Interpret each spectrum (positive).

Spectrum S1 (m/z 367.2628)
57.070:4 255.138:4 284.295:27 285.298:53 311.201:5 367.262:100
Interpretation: Not annotated. The spectrum may be mixed. RT = 371 s CE 21.

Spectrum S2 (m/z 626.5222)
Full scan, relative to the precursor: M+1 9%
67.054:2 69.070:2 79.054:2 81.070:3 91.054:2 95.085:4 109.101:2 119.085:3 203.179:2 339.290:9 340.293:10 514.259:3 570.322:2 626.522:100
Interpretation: Best ion formula, uncertain: C41H69O4+. What was isolated is the M+1 isotope of that ion. RT = 387 s CE 21.

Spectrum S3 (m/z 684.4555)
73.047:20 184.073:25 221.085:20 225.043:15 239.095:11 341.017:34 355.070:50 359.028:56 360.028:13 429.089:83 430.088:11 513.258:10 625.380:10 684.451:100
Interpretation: Reads as siloxane background ion. The spectrum may be mixed. RT = 378 s CE 21.

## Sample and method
Sample origin: Homo sapiens; human cytomegalovirus
Instrument: Thermo Orbitrap Exploris 240
Strain: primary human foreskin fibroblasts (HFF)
Method: positive mode, reversed phase C18
Material: cultured primary fibroblast cells
Treatment: HCMV infection with vehicle (water)
Time: 72 hours post infection
Sample metadata: dna synthesis inhibtor: H20 Time
Dataset: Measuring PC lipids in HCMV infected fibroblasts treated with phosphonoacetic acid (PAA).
